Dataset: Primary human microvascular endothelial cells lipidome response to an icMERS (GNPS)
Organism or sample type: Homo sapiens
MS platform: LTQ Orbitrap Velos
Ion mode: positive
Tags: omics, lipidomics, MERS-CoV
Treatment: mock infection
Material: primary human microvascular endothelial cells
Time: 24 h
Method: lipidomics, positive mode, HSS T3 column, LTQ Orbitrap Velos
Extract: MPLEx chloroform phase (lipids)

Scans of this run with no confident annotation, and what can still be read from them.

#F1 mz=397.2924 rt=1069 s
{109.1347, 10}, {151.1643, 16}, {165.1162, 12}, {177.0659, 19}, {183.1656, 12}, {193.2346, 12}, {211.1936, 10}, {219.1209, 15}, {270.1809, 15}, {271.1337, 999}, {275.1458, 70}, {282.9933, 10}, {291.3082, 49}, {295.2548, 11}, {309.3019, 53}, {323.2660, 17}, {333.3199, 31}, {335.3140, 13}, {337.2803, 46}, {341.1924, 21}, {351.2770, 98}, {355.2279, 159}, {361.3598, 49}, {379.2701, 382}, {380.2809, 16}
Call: The ion is C23H41O5+. A better scan would help confirm this. Some main peaks are unassigned, so the spectrum may be mixed.

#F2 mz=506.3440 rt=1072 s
{95.9698, 11}, {97.0635, 15}, {99.0430, 14}, {101.0589, 13}, {104.1059, 19}, {121.0639, 45} <C8H9O+>, {122.0792, 11}, {123.1156, 14}, {124.1115, 14}, {124.8675, 11}, {131.1055, 37}, {133.0851, 45}, {135.0796, 222} <C9H11O+>, {136.0515, 138} <C8H8O2+•>, {137.0545, 43}, {140.1431, 15}, {141.0903, 13}, {151.0148, 239}, {165.0900, 57} <C10H13O2+>, {170.8622, 11}, {173.0934, 14}, {177.1106, 14}, {191.1051, 22}, {195.1376, 15}, {209.1159, 102} <C12H17O3+>, {227.1987, 77} <C14H27O2+>, {233.1855, 12}, {255.2301, 174} <C16H31O2+>, {265.1781, 999} <C16H25O3+>, {277.2143, 41} <C18H29O2+>, {365.2996, 24}, {377.1364, 14}, {394.2538, 14}, {394.3237, 23}, {506.3434, 100} <precursor>
Call: [M+NH4]+ of C29H44O6; a weak lead is CCCCOCC(O)COc1ccc(C(C)(C)c2ccc(OCC(O)COCCCC)cc2)cc1 or something close to it. Class: Benzene and substituted derivatives. Estimated probability 0.50.
Structure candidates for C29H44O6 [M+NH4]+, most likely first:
- CCCCOCC(O)COc1ccc(C(C)(C)c2ccc(OCC(O)COCCCC)cc2)cc1 35%
- CC(C)COCC(O)COc1ccc(C(C)(C)c2ccc(OCC(O)COCC(C)C)cc2)cc1 (in silico) 5%
- other 60%

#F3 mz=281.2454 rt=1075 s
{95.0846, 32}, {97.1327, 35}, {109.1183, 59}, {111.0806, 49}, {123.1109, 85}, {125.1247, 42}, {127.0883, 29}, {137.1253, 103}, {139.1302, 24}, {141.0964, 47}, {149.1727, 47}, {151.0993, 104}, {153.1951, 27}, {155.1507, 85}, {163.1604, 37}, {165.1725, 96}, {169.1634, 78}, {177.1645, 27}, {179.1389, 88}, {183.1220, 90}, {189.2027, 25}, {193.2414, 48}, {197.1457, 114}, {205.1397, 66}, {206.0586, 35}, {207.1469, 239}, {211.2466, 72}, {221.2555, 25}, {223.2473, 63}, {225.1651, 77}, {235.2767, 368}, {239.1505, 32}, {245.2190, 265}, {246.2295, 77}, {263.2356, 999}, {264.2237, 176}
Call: The ion is C18H33O2+. Some main peaks are unassigned, so the spectrum may be mixed.

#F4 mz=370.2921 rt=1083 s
{93.0695, 21}, {95.0489, 22}, {95.0847, 48} <C7H11+>, {109.1009, 32}, {121.0640, 558} <C8H9O+>, {121.0989, 36}, {123.1166, 51} <C9H15+>, {130.8548, 20}, {131.8268, 20}, {133.0852, 249}, {135.0790, 58} <C9H11O+>, {139.0748, 101} <C8H11O2+>, {147.0806, 38}, {149.0593, 106} <C9H9O2+>, {150.0625, 52}, {165.0901, 787} <C10H13O2+>, {170.8648, 25}, {183.0995, 39}, {209.1157, 60}, {213.0891, 31}, {227.1263, 999} <C12H19O4+>, {247.2023, 39}, {248.1711, 42}, {255.2030, 27}, {317.2825, 47}, {334.3109, 30}, {335.2920, 166}, {340.3127, 27}, {352.3184, 111}
Call: C21H40NO4+; most likely C21H36O4 as [M+NH4]+. No structure assigned. Estimated probability 0.85.

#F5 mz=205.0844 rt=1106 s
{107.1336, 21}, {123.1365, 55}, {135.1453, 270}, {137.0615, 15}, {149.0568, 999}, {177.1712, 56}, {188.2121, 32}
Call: Tentative composition C12H13O3+. A better scan would help confirm this. Some main peaks are unassigned, so the spectrum may be mixed.

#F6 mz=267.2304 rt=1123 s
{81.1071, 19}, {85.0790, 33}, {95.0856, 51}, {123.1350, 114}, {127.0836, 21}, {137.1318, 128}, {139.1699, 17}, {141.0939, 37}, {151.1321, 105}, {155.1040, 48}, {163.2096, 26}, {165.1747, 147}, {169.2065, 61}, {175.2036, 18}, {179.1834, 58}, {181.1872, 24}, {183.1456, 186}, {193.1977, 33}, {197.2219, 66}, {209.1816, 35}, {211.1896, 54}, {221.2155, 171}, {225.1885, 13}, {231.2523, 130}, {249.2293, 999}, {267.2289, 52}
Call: Tentative composition C17H31O2+. Some main peaks are unassigned, so the spectrum may be mixed.

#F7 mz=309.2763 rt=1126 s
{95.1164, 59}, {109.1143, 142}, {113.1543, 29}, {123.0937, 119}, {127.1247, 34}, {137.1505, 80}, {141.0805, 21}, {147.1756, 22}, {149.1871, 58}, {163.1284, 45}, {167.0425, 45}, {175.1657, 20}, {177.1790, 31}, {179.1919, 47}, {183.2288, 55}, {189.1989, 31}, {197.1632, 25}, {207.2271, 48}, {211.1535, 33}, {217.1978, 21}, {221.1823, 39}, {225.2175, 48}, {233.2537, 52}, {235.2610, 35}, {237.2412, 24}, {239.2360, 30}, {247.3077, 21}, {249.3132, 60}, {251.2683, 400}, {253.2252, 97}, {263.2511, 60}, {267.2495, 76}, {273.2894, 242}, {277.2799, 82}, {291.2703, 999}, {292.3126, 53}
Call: C20H37O2+; most likely C20H36O2 as [M+H]+. No structure assigned.

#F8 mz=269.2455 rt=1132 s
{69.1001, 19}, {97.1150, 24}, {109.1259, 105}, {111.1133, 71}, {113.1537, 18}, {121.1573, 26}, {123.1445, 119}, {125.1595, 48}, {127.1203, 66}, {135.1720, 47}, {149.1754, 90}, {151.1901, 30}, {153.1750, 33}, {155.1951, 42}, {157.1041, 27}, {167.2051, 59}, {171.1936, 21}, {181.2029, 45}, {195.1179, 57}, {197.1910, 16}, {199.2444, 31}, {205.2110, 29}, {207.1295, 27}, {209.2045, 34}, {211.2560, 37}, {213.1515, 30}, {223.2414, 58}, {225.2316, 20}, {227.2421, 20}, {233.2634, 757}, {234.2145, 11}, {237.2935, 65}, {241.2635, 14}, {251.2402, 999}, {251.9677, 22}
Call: Tentative composition C17H33O2+. Some main peaks are unassigned, so the spectrum may be mixed.

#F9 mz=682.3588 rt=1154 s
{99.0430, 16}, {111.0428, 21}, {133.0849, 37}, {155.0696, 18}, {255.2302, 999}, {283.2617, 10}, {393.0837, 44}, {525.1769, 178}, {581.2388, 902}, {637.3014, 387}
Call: Candidate ion formulas, none certain: C31H56NO15+, score 0.82. Under C31H56NO15+: fragments: 637.3014 C29H49O15+, 581.2388 C25H41O15+, 525.1769 C21H33O15+, 393.0837 C11H21O15+, 255.2302 C16H31O2+. Precursor loses C2H7N to 637.3014.

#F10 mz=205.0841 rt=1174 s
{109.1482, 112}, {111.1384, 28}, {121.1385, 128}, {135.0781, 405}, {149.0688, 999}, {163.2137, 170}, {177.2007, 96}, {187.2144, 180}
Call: The ion is C12H13O3+. A better scan would help confirm this. Some main peaks are unassigned, so the spectrum may be mixed.

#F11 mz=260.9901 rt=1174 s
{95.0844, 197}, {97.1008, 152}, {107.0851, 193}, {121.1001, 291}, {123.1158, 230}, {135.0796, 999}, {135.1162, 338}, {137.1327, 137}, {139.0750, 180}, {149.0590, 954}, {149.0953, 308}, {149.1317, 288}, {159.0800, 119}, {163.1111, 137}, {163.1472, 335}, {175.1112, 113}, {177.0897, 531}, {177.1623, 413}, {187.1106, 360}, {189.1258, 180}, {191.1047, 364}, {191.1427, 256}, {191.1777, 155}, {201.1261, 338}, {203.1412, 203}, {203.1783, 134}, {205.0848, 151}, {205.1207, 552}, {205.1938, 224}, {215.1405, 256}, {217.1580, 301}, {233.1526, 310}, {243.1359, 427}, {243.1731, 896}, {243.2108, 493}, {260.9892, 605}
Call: No confident match or formula.

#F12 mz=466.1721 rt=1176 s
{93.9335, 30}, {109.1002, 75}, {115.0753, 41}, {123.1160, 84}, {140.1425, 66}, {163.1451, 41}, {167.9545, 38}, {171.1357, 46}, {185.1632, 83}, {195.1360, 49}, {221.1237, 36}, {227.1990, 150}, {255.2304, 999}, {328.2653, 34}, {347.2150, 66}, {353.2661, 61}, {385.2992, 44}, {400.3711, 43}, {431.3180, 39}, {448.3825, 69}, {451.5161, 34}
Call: Fragments with one fitting formula: 140.1425 C9H18N+, 123.1160 C9H15+, 109.1002 C8H13+.

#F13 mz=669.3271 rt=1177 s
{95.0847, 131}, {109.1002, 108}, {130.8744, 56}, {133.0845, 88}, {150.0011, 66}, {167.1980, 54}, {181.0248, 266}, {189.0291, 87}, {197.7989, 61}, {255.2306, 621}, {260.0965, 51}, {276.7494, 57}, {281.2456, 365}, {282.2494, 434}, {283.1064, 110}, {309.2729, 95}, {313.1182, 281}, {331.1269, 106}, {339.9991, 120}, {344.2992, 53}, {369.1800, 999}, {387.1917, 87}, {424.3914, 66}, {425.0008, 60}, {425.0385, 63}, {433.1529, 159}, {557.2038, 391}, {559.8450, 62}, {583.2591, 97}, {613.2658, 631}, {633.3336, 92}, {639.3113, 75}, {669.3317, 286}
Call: Precursor loses C4H8 to 613.2658. Fragments with one fitting formula: 109.1002 C8H13+, 95.0847 C7H11+.

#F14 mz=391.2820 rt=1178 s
{95.0848, 388} <C7H11+>, {97.0641, 257} <C6H9O+>, {97.1004, 398} <C7H13+>, {98.0955, 365}, {99.0990, 80}, {107.0845, 123} <C8H11+>, {109.1003, 999} <C8H13+>, {111.1161, 309} <C8H15+>, {119.0845, 170} <C9H11+>, {121.1004, 195} <C9H13+>, {123.0798, 213} <C8H11O+>, {123.1162, 766} <C9H15+>, {125.0955, 324} <C8H13O+>, {125.1319, 151} <C9H17+>, {127.1110, 164} <C8H15O+>, {135.1159, 103} <C10H15+>, {137.0955, 79} <C9H13O+>, {137.1319, 370} <C10H17+>, {139.1110, 89} <C9H15O+>, {148.9900, 163}, {149.0225, 627} <C8H5O3+>, {149.0591, 185} <C9H9O2+>, {149.1315, 274} <C11H17+>, {151.1472, 516} <C11H19+>, {163.1469, 166} <C12H19+>, {165.1627, 140} <C12H21+>, {166.9999, 115}, {167.1426, 127} <C11H19O+>, {177.1635, 108} <C13H21+>, {191.1776, 168} <C14H23+>, {193.1939, 84} <C14H25+>, {307.1852, 85}, {315.2272, 109}, {316.2321, 149}, {373.2896, 710}, {373.3372, 137}
Call: Tentative composition C24H39O4+. Estimated probability 0.83.

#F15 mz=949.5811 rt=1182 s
{251.0453, 64} <C12H12O4P+>, {307.1078, 260} <C16H20O4P+>, {363.1698, 999} <C20H28O4P+>, {419.2324, 244} <C24H36O4P+>, {475.2943, 25}
Call: Tentative composition C56H87O8P2+. Estimated probability 0.68.
Structure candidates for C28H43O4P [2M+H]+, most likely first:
- bis(2,4-ditert-butylphenyl) hydrogen phosphate, CC(C)(C)c1ccc(OP(=O)(O)Oc2ccc(C(C)(C)C)cc2C(C)(C)C)c(C(C)(C)C)c1 30%
- other 70%

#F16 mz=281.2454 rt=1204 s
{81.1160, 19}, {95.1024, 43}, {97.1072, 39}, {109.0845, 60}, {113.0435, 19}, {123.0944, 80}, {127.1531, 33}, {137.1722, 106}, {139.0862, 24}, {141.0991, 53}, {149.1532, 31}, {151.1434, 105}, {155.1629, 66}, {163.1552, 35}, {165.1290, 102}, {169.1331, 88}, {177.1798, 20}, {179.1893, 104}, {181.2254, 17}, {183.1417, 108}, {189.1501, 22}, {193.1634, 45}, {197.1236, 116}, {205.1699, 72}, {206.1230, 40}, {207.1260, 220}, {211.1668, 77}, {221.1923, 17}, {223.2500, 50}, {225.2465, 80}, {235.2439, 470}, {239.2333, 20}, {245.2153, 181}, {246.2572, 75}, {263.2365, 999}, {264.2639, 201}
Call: C18H33O2+; most likely C18H32O2 as [M+H]+. No structure assigned.
